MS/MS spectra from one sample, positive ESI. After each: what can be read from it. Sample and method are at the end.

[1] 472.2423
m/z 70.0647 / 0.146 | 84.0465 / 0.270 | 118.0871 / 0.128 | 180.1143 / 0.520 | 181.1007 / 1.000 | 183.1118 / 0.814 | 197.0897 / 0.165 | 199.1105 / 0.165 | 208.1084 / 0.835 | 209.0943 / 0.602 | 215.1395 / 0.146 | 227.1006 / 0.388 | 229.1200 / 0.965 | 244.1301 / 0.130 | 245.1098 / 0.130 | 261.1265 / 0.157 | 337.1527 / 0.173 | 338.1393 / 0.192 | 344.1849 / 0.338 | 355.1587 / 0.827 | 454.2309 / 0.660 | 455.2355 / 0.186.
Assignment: Best ion formula, uncertain: C20H34N5O8+. A better scan would help confirm this. Observed at 117 s.
Assigned peaks: 70.0647 = C4H8N+ | 118.0871 = C5H12NO2+ | 180.1143 = C9H14N3O+ | 181.1007 = C14H13+ | 183.1118 = C9H15N2O2+ | 199.1105 = C14H15O+ | 208.1084 = C10H14N3O2+ | 215.1395 = C10H19N2O3+ | 244.1301 = C10H18N3O4+ | 337.1527 = C15H21N4O5+ loss of C5H13NO3 | 355.1587 = C15H23N4O6+ loss of C5H11NO2 | 454.2309 = C20H32N5O7+ loss of H2O

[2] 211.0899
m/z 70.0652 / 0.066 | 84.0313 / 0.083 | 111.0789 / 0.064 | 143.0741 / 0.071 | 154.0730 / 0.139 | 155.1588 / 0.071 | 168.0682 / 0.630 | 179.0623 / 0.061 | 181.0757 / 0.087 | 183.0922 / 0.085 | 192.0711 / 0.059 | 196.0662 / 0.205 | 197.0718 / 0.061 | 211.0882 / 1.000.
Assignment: Best ion formula, uncertain: C10H15N2OS+. Another ion of the same compound would help confirm this. Observed at 118 s.

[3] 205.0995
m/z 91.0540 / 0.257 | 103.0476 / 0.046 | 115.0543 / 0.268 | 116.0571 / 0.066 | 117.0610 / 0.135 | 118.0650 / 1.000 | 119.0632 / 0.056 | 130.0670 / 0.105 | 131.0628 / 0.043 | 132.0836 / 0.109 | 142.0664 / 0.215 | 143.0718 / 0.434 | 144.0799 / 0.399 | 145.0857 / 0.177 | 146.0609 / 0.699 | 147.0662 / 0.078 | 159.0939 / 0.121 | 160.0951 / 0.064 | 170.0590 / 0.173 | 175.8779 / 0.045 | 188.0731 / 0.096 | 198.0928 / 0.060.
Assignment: [M+H]+ of C11H12N2O2, probably Tryptophan, NC(Cc1c[nH]c2ccccc12)C(=O)O. Likely class: Indoles and derivatives. Observed at 104 s.
Assigned peaks: 91.0540 = C7H7+ loss of C4H6N2O2 | 115.0543 = C9H7+ loss of C2H6N2O2 | 118.0650 = C8H8N+ (piece *c1c[nH]c2ccccc12) | 142.0664 = C10H8N+ loss of CH5NO2 | 144.0799 = C10H10N+ loss of CH3NO2 | 146.0609 = C9H8NO+ loss of C2H5NO | 170.0590 = C11H8NO+ loss of H2O + NH3
Chance of each structure for C11H12N2O2 [M+H]+: Tryptophan, NC(Cc1c[nH]c2ccccc12)C(=O)O: 0.71 | not listed: 0.29

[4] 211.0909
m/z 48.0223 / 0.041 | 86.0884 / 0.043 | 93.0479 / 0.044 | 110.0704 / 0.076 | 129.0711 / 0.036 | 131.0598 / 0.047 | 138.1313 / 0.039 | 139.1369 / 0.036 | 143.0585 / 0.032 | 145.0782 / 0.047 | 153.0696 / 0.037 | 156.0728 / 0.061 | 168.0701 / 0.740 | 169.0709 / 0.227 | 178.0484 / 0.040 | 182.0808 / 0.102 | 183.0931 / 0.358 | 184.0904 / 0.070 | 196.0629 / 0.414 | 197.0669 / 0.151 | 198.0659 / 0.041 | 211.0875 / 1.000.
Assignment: Best ion formula, uncertain: C10H15N2OS+. Another ion of the same compound would help confirm this. Observed at 105 s.
Assigned peaks: 93.0479 = C2H9N2S+ loss of C8H6O | 129.0711 = C10H9+ loss of H6N2OS | 131.0598 = C8H7N2+ loss of C2H8OS | 143.0585 = C9H7N2+ loss of CH8OS | 145.0782 = C6H13N2S+ loss of C4H2O | 183.0931 = C9H15N2S+ loss of CO | 211.0875 = C10H15N2OS+ (precursor)

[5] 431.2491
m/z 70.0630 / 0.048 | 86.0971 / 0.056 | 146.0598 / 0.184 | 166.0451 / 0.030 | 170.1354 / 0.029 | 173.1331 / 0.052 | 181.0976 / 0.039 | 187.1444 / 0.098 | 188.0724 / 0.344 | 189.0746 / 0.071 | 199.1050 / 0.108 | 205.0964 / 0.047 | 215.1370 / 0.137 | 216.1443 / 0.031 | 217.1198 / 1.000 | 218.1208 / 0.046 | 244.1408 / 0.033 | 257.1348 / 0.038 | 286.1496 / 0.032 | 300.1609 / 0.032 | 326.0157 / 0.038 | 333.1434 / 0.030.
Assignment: Likely formula C19H34N4O7 ([M+H]+, ion C19H35N4O7+). Likely class: Polypeptides. A better scan would help confirm this. Observed at 105 s.
Assigned peaks: 86.0971 = C5H12N+ | 146.0598 = C9H8NO+ | 173.1331 = C13H17+ | 187.1444 = C9H19N2O2+ | 188.0724 = C11H10NO2+ | 199.1050 = C4H15N4O5+ | 205.0964 = C11H13N2O2+ | 215.1370 = C10H19N2O3+

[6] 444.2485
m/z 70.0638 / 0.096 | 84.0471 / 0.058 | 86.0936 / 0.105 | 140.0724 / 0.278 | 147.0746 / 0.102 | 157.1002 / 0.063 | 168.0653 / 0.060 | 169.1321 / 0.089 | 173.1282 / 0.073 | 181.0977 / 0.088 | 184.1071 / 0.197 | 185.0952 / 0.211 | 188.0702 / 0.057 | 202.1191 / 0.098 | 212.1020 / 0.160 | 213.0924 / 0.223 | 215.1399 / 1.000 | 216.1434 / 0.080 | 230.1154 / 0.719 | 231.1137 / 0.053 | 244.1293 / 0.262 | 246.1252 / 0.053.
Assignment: Likely formula C19H33N5O7 ([M+H]+, ion C19H34N5O7+). Observed at 107 s.
Assigned peaks: 70.0638 = C4H8N+ | 140.0724 = C7H10NO2+ | 157.1002 = C12H13+ | 168.0653 = C8H10NO3+ | 173.1282 = C8H17N2O2+ | 181.0977 = C9H13N2O2+ | 184.1071 = C8H14N3O2+ | 185.0952 = C13H13O+ | 188.0702 = C11H10NO2+ | 202.1191 = C8H16N3O3+ | 212.1020 = C9H14N3O3+ | 213.0924 = C14H13O2+ | 215.1399 = C10H19N2O3+ | 231.1137 = C13H15N2O2+ | 244.1293 = C10H18N3O4+
Chance of each structure for C19H33N5O7 [M+H]+: CC(C)C(NC(=O)C1CCCN1C(=O)C(NC(=O)C(N)CCC(N)=O)C(C)O)C(=O)O (in silico): 0.14 | CC(C)C(NC(=O)C1CCCN1C(=O)C(CCC(N)=O)NC(=O)C(N)C(C)O)C(=O)O (in silico): 0.03 | not listed: 0.83

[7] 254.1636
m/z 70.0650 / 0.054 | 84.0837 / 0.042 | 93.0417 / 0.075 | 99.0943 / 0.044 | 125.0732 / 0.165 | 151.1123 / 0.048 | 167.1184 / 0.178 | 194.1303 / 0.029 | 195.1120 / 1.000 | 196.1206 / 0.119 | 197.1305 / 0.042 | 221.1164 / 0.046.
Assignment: Tentatively Verpacamide A, NC(N)=NCCCC1NC(=O)C2CCCN2C1=O or a related isomer (C11H19N5O2, [M+H]+). Likely class: Carboxylic acids and derivatives. Observed at 52 s.
Assigned peaks: 70.0650 = C4H8N+ loss of C7H12N4O2 | 167.1184 = C9H15N2O+ loss of C2H5N3O | 195.1120 = C10H15N2O2+ loss of CH5N3 | 197.1305 = C10H17N2O2+ loss of CH3N3
Chance of each structure for C11H19N5O2 [M+H]+: Verpacamide A, NC(N)=NCCCC1NC(=O)C2CCCN2C1=O: 0.66 | not listed: 0.34

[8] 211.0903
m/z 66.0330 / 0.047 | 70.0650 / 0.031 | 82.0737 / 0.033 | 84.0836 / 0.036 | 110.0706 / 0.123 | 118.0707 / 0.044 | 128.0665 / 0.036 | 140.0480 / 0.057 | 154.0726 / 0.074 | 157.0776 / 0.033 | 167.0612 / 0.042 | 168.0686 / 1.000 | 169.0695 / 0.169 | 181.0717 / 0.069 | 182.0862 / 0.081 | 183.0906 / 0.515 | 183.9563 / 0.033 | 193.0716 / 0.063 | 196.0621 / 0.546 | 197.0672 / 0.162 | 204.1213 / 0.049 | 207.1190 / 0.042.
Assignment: [M+H]+ of C13H10N2O, probably Pyocyanin, C[n+]1c2ccccc2nc2c([O-])cccc21. Observed at 109 s.
Assigned peaks: 66.0330 = C4H4N+ loss of C9H7NO | 140.0480 = C10H6N+ loss of C3H5NO | 167.0612 = C11H7N2+ loss of C2H4O | 183.0906 = C12H11N2+ loss of CO
Chance of each structure for C13H10N2O [M+H]+: Pyocyanin, C[n+]1c2ccccc2nc2c([O-])cccc21: 0.87 | not listed: 0.13

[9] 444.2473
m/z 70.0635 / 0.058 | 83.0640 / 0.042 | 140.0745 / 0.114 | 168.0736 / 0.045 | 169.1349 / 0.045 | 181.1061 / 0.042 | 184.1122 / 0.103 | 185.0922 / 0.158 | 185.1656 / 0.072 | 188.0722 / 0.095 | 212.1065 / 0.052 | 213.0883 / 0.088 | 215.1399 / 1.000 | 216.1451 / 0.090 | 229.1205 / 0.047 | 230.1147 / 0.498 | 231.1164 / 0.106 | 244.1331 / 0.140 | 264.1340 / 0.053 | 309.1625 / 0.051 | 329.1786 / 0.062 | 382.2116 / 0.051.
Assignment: Likely formula C19H33N5O7 ([M+H]+, ion C19H34N5O7+). Observed at 105 s.
Assigned peaks: 70.0635 = C4H8N+ | 169.1349 = C9H17N2O+ | 181.1061 = C7H17O5+ | 184.1122 = C13H14N+ | 185.0922 = C8H13N2O3+ | 185.1656 = C10H21N2O+ | 188.0722 = C11H10NO2+ | 212.1065 = C14H14NO+ | 213.0883 = C9H13N2O4+ | 215.1399 = C10H19N2O3+ | 230.1147 = C9H16N3O4+ | 244.1331 = C15H18NO2+ | 264.1340 = C13H18N3O3+ loss of C6H16N2O4 | 309.1625 = C12H25N2O7+ loss of C7H9N3 | 329.1786 = C14H25N4O5+ loss of C5H9NO2 | 382.2116 = C17H28N5O5+ loss of C2H6O2
Chance of each structure for C19H33N5O7 [M+H]+: CC(C)C(NC(=O)C1CCCN1C(=O)C(NC(=O)C(N)CCC(N)=O)C(C)O)C(=O)O (in silico): 0.14 | CC(C)C(NC(=O)C1CCCN1C(=O)C(CCC(N)=O)NC(=O)C(N)C(C)O)C(=O)O (in silico): 0.03 | not listed: 0.83

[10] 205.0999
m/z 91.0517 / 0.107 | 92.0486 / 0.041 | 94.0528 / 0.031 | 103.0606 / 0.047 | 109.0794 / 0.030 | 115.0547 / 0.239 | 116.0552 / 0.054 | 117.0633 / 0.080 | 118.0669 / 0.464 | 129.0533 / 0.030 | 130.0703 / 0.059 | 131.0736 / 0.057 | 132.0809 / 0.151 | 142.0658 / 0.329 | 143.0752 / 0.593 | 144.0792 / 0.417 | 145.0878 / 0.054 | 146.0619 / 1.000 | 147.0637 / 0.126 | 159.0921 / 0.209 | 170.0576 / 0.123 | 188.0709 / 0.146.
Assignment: [M+H]+ of C11H12N2O2, probably Tryptophan, NC(Cc1c[nH]c2ccccc12)C(=O)O. Observed at 107 s.
Assigned peaks: 91.0517 = C2H7N2O2+ loss of C9H6 | 92.0486 = C6H6N+ loss of C5H7NO2 | 115.0547 = C9H7+ loss of C2H6N2O2 | 118.0669 = C8H8N+ (piece *c1c[nH]c2ccccc12) | 132.0809 = C9H10N+ (piece *Cc1c[nH]c2ccccc12) | 142.0658 = C10H8N+ loss of CH5NO2 | 144.0792 = C10H10N+ loss of CH3NO2 | 146.0619 = C9H8NO+ loss of C2H5NO | 159.0921 = C10H11N2+ tryptophan immonium | 188.0709 = C11H10NO2+ loss of NH3
Chance of each structure for C11H12N2O2 [M+H]+: Tryptophan, NC(Cc1c[nH]c2ccccc12)C(=O)O: 0.71 | not listed: 0.29

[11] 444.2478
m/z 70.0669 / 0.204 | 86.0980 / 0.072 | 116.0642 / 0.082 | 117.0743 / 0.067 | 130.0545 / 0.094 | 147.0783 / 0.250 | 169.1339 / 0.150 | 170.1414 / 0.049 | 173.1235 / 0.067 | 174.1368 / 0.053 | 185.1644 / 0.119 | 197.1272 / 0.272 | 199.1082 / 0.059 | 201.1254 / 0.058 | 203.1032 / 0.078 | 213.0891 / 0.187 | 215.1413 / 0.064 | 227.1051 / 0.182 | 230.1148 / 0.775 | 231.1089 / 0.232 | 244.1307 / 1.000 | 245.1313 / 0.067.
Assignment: Likely formula C19H33N5O7 ([M+H]+, ion C19H34N5O7+). Observed at 117 s.
Assigned peaks: 70.0669 = C4H8N+ | 86.0980 = C5H12N+ | 169.1339 = C9H17N2O+ | 185.1644 = C10H21N2O+ | 197.1272 = C10H17N2O2+ | 199.1082 = C9H15N2O3+ | 203.1032 = C8H15N2O4+ | 231.1089 = C8H15N4O4+
Chance of each structure for C19H33N5O7 [M+H]+: CCC(C)C(NC(=O)C(N)CO)C(=O)N1CCCC1C(=O)NC(CCC(N)=O)C(=O)O (in silico): 0.09 | CC(C)CC(NC(=O)C(N)CO)C(=O)N1CCCC1C(=O)NC(CCC(N)=O)C(=O)O (in silico): 0.06 | not listed: 0.85

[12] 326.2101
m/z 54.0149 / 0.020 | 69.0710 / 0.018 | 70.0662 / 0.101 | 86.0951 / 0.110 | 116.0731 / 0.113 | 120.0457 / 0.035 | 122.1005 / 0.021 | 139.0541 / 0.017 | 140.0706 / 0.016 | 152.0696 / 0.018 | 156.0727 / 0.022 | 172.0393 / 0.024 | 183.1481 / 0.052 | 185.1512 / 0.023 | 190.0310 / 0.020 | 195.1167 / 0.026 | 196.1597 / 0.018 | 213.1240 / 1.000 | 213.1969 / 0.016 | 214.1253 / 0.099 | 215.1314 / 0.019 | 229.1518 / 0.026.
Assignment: Tentatively Ile-Pro-Pro, CCC(C)C(N)C(=O)N1CCCC1C(=O)N1CCCC1C(=O)O or a related isomer (C16H27N3O4, [M+H]+). Likely class: Polypeptides. Observed at 108 s.
Assigned peaks: 70.0662 = C4H8N+ | 86.0951 = C5H12N+ | 183.1481 = C10H19N2O+ loss of C6H9NO3 | 213.1240 = C10H17N2O3+ loss of C6H11NO
Chance of each structure for C16H27N3O4 [M+H]+: Ile-Pro-Pro, CCC(C)C(N)C(=O)N1CCCC1C(=O)N1CCCC1C(=O)O: 0.32 | Leu-Pro-Pro, CC(C)CC(N)C(=O)N1CCCC1C(=O)N1CCCC1C(=O)O: 0.26 | not listed: 0.42

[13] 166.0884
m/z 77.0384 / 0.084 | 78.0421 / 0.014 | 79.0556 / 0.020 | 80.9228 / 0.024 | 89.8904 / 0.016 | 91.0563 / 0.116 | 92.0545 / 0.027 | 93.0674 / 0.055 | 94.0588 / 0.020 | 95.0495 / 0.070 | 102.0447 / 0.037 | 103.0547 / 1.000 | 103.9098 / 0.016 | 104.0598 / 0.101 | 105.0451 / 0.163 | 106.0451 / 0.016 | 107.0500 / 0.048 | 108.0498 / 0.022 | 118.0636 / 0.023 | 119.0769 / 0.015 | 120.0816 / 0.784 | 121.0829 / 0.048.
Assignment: Tentatively Phenylalanine, NC(Cc1ccccc1)C(=O)O (C9H11NO2, [M+H]+). A better scan would help confirm this. Observed at 37 s.
Assigned peaks: 77.0384 = C6H5+ loss of C3H7NO2 | 95.0495 = C6H7O+ loss of C3H5NO | 103.0547 = C8H7+ loss of CH5NO2 | 120.0816 = C8H10N+ loss of CH2O2
Chance of each structure for C9H11NO2 [M+H]+: Phenylalanine, NC(Cc1ccccc1)C(=O)O: 0.59 | not listed: 0.41

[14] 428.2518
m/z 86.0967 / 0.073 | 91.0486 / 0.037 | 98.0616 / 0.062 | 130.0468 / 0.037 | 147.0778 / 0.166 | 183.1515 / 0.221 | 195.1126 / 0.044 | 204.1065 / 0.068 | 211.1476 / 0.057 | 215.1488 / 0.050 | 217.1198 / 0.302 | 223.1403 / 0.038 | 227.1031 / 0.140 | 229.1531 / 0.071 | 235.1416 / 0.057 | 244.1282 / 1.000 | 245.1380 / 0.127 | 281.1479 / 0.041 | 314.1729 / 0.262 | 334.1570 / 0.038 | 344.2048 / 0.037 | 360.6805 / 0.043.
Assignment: Likely formula C19H33N5O6 ([M+H]+, ion C19H34N5O6+). A better scan would help confirm this. Observed at 117 s.
Assigned peaks: 86.0967 = C5H12N+ | 98.0616 = C5H8NO+ | 147.0778 = C5H11N2O3+ | 195.1126 = C10H15N2O2+ | 211.1476 = C16H19+ | 215.1488 = C9H19N4O2+ | 227.1031 = C10H15N2O4+ | 229.1531 = C11H21N2O3+ loss of C8H13N3O3 | 244.1282 = C10H18N3O4+ loss of C9H16N2O2 | 245.1380 = C12H21O5+ loss of C7H13N5O | 314.1729 = C14H24N3O5+ loss of C5H10N2O
Chance of each structure for C19H33N5O6 [M+H]+: CCC(C)C(NC(=O)C(C)N)C(=O)N1CCCC1C(=O)NC(CCC(N)=O)C(=O)O (in silico): 0.12 | CC(C)CC(NC(=O)C(C)N)C(=O)N1CCCC1C(=O)NC(CCC(N)=O)C(=O)O (in silico): 0.08 | not listed: 0.80

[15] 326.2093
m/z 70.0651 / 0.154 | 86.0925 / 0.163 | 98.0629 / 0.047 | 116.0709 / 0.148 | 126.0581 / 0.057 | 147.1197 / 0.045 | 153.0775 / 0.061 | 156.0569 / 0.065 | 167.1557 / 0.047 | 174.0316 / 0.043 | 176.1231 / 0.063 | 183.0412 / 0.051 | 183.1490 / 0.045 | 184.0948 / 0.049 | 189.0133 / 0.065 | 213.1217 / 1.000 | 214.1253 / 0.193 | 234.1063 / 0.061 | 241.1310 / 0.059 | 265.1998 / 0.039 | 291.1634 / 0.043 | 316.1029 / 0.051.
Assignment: Tentatively Ile-Pro-Pro, CCC(C)C(N)C(=O)N1CCCC1C(=O)N1CCCC1C(=O)O or a related isomer (C16H27N3O4, [M+H]+). Observed at 100 s.
Assigned peaks: 70.0651 = C4H8N+ | 116.0709 = C5H10NO2+ | 167.1557 = C10H19N2+ loss of C6H9NO4 | 183.0412 = C7H7N2O4+ loss of C9H21N | 183.1490 = C10H19N2O+ loss of C6H9NO3 | 184.0948 = C9H14NO3+ loss of C7H14N2O | 213.1217 = C10H17N2O3+ loss of C6H11NO
Chance of each structure for C16H27N3O4 [M+H]+: Ile-Pro-Pro, CCC(C)C(N)C(=O)N1CCCC1C(=O)N1CCCC1C(=O)O: 0.34 | Leu-Pro-Pro, CC(C)CC(N)C(=O)N1CCCC1C(=O)N1CCCC1C(=O)O: 0.30 | not listed: 0.36

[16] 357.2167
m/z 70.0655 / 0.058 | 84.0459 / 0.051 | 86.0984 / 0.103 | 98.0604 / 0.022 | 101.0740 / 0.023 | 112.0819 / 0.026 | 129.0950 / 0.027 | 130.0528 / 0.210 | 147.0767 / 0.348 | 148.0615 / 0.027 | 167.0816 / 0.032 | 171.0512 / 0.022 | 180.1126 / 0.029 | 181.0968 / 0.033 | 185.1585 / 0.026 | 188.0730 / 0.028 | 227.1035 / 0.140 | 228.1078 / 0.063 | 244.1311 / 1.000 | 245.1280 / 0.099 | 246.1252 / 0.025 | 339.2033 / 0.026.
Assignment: Tentatively Ile-Pro-Gln, CCC(C)C(N)C(=O)N1CCCC1C(=O)NC(CCC(N)=O)C(=O)O or a related isomer (C16H28N4O5, [M+H]+). Observed at 106 s.
Assigned peaks: 70.0655 = C4H8N+ | 84.0459 = C4H6NO+ | 147.0767 = C5H11N2O3+ | 227.1035 = C10H15N2O4+ loss of C6H14N2O | 245.1280 = C14H17N2O2+ loss of C2H12N2O3
Chance of each structure for C16H28N4O5 [M+H]+: Ile-Pro-Gln, CCC(C)C(N)C(=O)N1CCCC1C(=O)NC(CCC(N)=O)C(=O)O: 0.38 | Leu-Pro-Gln, CC(C)CC(N)C(=O)N1CCCC1C(=O)NC(CCC(N)=O)C(=O)O: 0.20 | not listed: 0.42

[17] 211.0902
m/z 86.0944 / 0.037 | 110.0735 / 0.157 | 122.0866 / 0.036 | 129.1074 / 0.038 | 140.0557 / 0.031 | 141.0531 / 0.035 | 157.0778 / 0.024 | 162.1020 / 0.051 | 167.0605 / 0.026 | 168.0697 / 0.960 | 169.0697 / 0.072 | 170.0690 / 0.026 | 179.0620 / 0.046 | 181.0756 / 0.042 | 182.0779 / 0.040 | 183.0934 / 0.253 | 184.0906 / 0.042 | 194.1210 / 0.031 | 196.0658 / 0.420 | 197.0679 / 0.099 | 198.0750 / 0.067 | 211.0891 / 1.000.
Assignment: [M+H]+ of C13H10N2O, probably Pyocyanin, C[n+]1c2ccccc2nc2c([O-])cccc21. Likely class: Diazanaphthalenes. Observed at 107 s.
Assigned peaks: 179.0620 = C12H7N2+ loss of CH4O | 181.0756 = C12H9N2+ loss of CH2O | 183.0934 = C12H11N2+ loss of CO | 211.0891 = C13H11N2O+ (precursor)
Chance of each structure for C13H10N2O [M+H]+: Pyocyanin, C[n+]1c2ccccc2nc2c([O-])cccc21: 0.88 | not listed: 0.12

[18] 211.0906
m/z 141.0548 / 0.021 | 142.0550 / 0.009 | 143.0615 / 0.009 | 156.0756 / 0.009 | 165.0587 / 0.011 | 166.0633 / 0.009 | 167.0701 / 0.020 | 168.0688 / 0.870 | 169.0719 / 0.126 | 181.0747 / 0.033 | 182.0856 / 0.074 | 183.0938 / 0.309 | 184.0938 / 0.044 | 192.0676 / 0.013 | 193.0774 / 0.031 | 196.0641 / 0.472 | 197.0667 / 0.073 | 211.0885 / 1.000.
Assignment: Ion formula C10H15N2OS+; adduct and structure open. Another ion of the same compound would help confirm this. Observed at 113 s.

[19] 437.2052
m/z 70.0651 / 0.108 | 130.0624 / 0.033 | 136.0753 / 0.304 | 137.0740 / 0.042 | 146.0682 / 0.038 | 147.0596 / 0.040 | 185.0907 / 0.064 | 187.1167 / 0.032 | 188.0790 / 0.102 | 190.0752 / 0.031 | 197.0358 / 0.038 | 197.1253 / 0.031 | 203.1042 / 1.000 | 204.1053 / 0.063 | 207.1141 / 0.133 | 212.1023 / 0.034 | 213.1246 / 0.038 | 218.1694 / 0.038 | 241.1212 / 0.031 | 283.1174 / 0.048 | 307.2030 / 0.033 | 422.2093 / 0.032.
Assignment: Likely formula C20H28N4O7 ([M+H]+, ion C20H29N4O7+). Observed at 107 s.
Assigned peaks: 70.0651 = C4H8N+ | 136.0753 = C8H10NO+ | 185.0907 = C8H13N2O3+ | 207.1141 = C11H15N2O2+ | 283.1174 = C14H19O6+ loss of C6H10N4O
Chance of each structure for C20H28N4O7 [M+H]+: CC(N)C(=O)NC(Cc1ccc(O)cc1)C(=O)N1CCCC1C(=O)NC(CO)C(=O)O (in silico): 0.21 | not listed: 0.79

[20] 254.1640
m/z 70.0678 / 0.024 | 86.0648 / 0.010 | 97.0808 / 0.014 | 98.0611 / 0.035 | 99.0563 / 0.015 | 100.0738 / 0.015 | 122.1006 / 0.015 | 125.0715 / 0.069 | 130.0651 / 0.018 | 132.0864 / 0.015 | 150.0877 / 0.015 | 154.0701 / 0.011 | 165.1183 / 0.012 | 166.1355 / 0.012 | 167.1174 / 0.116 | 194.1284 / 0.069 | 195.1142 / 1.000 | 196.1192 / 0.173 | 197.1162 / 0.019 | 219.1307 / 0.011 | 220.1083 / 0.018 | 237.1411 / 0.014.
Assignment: Likely formula C11H19N5O2 ([M+H]+, ion C11H20N5O2+). A better scan would help confirm this. Observed at 42 s.
Assigned peaks: 125.0715 = C6H9N2O+ loss of C5H11N3O | 167.1174 = C9H15N2O+ loss of C2H5N3O | 194.1284 = C10H16N3O+ loss of CH4N2O | 195.1142 = C10H15N2O2+ loss of CH5N3
Chance of each structure for C11H19N5O2 [M+H]+: Verpacamide A, NC(N)=NCCCC1NC(=O)C2CCCN2C1=O: 0.34 | not listed: 0.66

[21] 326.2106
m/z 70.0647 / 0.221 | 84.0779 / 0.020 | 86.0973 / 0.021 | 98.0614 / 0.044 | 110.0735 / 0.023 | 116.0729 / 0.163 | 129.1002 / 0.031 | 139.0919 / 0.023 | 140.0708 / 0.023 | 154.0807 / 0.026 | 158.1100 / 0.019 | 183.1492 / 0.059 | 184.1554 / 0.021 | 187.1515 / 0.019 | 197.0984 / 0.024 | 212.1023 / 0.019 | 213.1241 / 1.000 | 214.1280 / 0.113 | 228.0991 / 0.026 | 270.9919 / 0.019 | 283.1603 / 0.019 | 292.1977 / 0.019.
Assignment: Tentatively Ile-Pro-Pro, CCC(C)C(N)C(=O)N1CCCC1C(=O)N1CCCC1C(=O)O or a related isomer (C16H27N3O4, [M+H]+). Likely class: Polypeptides. Observed at 106 s.
Assigned peaks: 70.0647 = C4H8N+ | 98.0614 = C5H8NO+ | 183.1492 = C10H19N2O+ loss of C6H9NO3 | 213.1241 = C10H17N2O3+ loss of C6H11NO
Chance of each structure for C16H27N3O4 [M+H]+: Ile-Pro-Pro, CCC(C)C(N)C(=O)N1CCCC1C(=O)N1CCCC1C(=O)O: 0.34 | Leu-Pro-Pro, CC(C)CC(N)C(=O)N1CCCC1C(=O)N1CCCC1C(=O)O: 0.30 | not listed: 0.36

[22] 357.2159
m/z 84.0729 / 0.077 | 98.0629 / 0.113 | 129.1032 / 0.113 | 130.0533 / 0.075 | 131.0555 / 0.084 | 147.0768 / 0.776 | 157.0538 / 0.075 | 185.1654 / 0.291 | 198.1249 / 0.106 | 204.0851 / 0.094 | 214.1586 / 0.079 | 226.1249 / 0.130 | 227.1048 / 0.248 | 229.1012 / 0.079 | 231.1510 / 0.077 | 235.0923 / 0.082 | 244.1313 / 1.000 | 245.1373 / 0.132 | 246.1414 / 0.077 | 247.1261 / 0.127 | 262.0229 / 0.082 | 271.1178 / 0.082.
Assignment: Likely formula C16H28N4O5 ([M+H]+, ion C16H29N4O5+). A better scan would help confirm this. Observed at 102 s.
Assigned peaks: 129.1032 = C6H13N2O+ | 147.0768 = C5H11N2O3+ | 185.1654 = C10H21N2O+ loss of C6H8N2O4 | 214.1586 = C15H20N+ loss of CH9N3O5 | 226.1249 = C15H16NO+ loss of CH13N3O4 | 231.1510 = C14H19N2O+ loss of C2H10N2O4 | 247.1261 = C10H19N2O5+ loss of C6H10N2
Chance of each structure for C16H28N4O5 [M+H]+: Ile-Pro-Gln, CCC(C)C(N)C(=O)N1CCCC1C(=O)NC(CCC(N)=O)C(=O)O: 0.11 | Leu-Pro-Gln, CC(C)CC(N)C(=O)N1CCCC1C(=O)NC(CCC(N)=O)C(=O)O: 0.07 | not listed: 0.82

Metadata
Species: Pseudomonas aeruginosa
Mass spectrometer: microTOF LC
Sample: strain: PA14; extract: ethyl acetate/methanol; genotype: transposon insertion mutant from library
Project: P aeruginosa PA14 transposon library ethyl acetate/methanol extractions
Tags: proteomics
